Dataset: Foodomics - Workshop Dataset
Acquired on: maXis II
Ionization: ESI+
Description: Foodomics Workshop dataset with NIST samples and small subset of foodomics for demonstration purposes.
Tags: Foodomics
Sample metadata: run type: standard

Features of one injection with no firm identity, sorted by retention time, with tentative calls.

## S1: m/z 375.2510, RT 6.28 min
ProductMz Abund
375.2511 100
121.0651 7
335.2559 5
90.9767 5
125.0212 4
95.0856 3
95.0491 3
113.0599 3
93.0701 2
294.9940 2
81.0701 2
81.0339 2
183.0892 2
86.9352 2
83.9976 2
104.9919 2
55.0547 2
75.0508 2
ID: Ion formula probably C21H36NaO4+. This scan alone may not settle the call. Confidence 0.74.
Peaks:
55.0547 C4H7+
81.0339 C5H5O+
81.0701 C6H9+
93.0701 C7H9+
95.0491 C6H7O+
95.0856 C7H11+
113.0599 C6H9O2+
121.0651 C8H9O+
125.0212 C4H6NaO3+
375.2511 C21H36NaO4+ precursor

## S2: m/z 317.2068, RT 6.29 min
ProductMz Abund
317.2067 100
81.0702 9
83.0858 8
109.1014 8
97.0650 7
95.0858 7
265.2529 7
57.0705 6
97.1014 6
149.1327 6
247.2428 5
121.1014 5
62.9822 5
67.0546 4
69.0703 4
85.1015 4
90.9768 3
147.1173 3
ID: By mass alone: 149.1327 C11H17+, 147.1173 C11H15+, 121.1014 C9H13+, 109.1014 C8H13+, 97.1014 C7H13+, 97.0650 C6H9O+, 95.0858 C7H11+, 85.1015 C6H13+, 83.0858 C6H11+, 81.0702 C6H9+, 69.0703 C5H9+, 67.0546 C5H7+, 57.0705 C4H9+. Ranked ion formulas (unconfirmed): C15H29N2O5+ 0.09. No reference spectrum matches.

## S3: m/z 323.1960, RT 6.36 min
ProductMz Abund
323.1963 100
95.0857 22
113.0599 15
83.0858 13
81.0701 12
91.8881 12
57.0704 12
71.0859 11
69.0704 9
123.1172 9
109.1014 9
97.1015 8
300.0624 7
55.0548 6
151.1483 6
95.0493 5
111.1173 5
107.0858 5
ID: By mass alone: 151.1483 C11H19+, 123.1172 C9H15+, 113.0599 C6H9O2+, 111.1173 C8H15+, 109.1014 C8H13+, 107.0858 C8H11+, 97.1015 C7H13+, 95.0857 C7H11+, 95.0493 C6H7O+, 83.0858 C6H11+, 81.0701 C6H9+, 71.0859 C5H11+, 69.0704 C5H9+, 57.0704 C4H9+, 55.0548 C4H7+. Ranked ion formulas (unconfirmed): C17H27N2O4+ 0.11. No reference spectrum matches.
